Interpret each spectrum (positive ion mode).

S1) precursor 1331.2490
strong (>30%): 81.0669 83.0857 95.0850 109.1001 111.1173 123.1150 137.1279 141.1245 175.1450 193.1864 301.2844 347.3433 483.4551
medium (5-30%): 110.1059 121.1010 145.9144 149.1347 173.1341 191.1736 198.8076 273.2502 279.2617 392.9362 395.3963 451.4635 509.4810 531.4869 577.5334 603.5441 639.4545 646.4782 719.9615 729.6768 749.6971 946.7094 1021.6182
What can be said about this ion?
Low-mass fragments fit 121.1010 C9H13+, 111.1173 C8H15+, 95.0850 C7H11+, 83.0857 C6H11+. tR 12.2 min.

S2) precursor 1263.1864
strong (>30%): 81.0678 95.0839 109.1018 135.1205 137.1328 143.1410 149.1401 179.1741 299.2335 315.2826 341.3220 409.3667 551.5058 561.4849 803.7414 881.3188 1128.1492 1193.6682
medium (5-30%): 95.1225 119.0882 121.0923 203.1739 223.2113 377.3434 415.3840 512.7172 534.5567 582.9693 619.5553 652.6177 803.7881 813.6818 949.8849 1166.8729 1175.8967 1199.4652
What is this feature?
Low-mass fragments fit 149.1401 C5H17N4O+, 137.1328 C10H17+. tR 12.2 min.

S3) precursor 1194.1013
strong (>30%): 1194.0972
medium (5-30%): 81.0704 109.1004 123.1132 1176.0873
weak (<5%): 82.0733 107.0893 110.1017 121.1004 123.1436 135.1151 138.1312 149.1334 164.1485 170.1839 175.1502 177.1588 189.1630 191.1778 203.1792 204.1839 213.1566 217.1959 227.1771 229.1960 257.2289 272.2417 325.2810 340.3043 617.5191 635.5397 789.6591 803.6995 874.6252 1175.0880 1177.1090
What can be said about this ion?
Precursor loses H2O to 1176.0873. Low-mass fragments fit 121.1004 C9H13+, 109.1004 C8H13+, 81.0704 C6H9+. tR 12.1 min.

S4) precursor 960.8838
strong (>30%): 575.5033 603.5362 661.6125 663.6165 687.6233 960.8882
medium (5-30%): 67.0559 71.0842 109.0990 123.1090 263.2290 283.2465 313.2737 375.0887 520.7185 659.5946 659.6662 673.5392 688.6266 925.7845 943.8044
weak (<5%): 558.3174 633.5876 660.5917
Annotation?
Ion formula probably C61H116NO6+. The selected precursor is its M+2 isotope peak. Estimated probability 0.58. tR 11.9 min.

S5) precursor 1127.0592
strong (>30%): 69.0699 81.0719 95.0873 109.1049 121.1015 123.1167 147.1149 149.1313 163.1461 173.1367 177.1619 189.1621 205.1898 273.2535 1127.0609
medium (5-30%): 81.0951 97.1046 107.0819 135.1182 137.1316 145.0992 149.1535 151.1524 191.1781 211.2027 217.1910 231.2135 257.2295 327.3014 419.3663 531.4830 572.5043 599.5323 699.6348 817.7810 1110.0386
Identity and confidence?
Low-mass fragments fit 137.1316 C10H17+, 123.1167 C9H15+, 121.1015 C9H13+, 69.0699 C5H9+. tR 12.0 min.

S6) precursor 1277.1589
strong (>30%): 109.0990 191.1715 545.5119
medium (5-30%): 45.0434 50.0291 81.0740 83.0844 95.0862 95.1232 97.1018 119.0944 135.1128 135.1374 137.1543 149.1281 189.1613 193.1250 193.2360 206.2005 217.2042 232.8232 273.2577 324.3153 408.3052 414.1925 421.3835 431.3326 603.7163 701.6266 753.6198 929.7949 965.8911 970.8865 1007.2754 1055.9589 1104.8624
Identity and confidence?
Low-mass fragments fit 149.1281 C6H17N2O2+, 135.1128 C5H15N2O2+. tR 12.3 min.

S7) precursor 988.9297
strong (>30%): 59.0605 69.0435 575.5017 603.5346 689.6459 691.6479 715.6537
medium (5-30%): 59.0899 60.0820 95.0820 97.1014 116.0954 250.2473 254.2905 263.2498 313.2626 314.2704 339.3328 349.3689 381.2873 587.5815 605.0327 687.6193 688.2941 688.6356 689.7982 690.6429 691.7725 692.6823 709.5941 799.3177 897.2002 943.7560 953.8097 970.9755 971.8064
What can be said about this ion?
Composition C63H122NO6+; not identified further. tR 12.1 min.

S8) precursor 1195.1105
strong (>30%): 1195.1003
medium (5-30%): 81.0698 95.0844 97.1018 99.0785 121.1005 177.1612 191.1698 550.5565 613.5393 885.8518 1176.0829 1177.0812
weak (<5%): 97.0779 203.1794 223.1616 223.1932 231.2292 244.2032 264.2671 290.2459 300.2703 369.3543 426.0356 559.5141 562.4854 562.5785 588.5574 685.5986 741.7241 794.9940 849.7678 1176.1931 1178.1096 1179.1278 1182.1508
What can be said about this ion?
Low-mass fragments fit 121.1005 C9H13+, 81.0698 C6H9+. tR 12.1 min.

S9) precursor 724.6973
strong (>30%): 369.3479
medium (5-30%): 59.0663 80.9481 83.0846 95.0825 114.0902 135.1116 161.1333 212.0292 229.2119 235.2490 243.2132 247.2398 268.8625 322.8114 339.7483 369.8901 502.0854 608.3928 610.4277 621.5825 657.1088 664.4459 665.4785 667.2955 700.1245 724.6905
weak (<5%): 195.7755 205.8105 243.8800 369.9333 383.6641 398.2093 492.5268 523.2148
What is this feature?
Composition C49H90NO2+; not identified further. Some main peaks are unassigned, so the spectrum may be mixed. tR 12.0 min.

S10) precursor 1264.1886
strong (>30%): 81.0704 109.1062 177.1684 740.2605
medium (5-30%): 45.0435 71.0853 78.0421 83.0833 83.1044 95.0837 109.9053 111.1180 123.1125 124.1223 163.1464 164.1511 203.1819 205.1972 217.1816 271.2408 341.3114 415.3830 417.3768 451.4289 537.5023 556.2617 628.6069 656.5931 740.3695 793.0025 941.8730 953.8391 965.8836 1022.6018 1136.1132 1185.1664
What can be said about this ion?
Low-mass fragments fit 81.0704 C6H9+, 71.0853 C5H11+. tR 12.2 min.

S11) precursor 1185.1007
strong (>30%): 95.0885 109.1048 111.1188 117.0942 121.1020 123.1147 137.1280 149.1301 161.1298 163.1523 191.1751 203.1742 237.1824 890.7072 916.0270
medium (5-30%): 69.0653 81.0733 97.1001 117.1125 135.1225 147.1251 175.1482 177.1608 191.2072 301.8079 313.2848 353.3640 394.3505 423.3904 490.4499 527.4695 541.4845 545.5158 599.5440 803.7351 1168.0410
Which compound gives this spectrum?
Low-mass fragments fit 117.1125 C4H13N4+. tR 12.2 min.

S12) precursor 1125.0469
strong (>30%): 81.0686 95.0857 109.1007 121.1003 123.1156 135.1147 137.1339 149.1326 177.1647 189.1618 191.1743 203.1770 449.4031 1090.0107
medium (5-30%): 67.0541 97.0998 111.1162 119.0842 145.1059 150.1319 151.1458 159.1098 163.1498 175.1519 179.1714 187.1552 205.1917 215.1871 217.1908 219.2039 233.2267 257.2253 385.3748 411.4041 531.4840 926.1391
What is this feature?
Low-mass fragments fit 149.1326 C11H17+, 121.1003 C9H13+, 111.1162 C8H15+, 109.1007 C8H13+, 95.0857 C7H11+, 67.0541 C5H7+. tR 11.9 min.

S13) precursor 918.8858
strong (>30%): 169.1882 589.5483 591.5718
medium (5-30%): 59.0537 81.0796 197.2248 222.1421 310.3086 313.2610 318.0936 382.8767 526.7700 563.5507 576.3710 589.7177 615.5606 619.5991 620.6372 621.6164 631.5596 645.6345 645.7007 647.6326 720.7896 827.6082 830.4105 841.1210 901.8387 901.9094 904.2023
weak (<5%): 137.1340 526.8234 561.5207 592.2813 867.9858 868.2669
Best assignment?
Composition C59H116NO5+; not identified further. tR 12.0 min.

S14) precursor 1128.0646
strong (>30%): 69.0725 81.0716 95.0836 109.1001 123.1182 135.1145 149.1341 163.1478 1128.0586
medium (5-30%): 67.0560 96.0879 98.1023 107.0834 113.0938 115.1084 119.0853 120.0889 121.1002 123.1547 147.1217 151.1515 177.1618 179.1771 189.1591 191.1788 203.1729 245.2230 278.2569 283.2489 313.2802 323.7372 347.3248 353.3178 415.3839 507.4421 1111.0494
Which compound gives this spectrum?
Low-mass fragments fit 163.1478 C12H19+, 121.1002 C9H13+, 119.0853 C9H11+. tR 12.0 min.

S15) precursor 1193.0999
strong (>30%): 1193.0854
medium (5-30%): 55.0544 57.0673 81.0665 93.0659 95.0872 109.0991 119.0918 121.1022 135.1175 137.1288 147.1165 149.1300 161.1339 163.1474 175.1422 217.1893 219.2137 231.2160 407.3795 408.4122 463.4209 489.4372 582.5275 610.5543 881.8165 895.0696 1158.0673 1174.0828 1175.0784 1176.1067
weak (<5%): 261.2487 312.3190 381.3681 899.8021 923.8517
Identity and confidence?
Low-mass fragments fit 163.1474 C12H19+, 147.1165 C11H15+, 55.0544 C4H7+. tR 12.1 min.

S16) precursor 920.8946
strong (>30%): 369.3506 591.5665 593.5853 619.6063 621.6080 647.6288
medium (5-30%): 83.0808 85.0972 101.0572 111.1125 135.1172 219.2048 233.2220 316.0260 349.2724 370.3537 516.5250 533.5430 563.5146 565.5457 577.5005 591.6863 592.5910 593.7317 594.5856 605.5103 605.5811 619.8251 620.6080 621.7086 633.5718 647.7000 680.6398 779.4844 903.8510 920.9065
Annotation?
Ion formula probably C59H116NO5+. The selected precursor is its M+2 isotope peak. tR 12.1 min.

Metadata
Sample origin: Mus musculus
Method: Q-TOF positive mode, MS/MS, CSH column
Project: Metabolomics Workbench ST000321 - GNPS - Effects of LGG on current drinkers gut metabolism
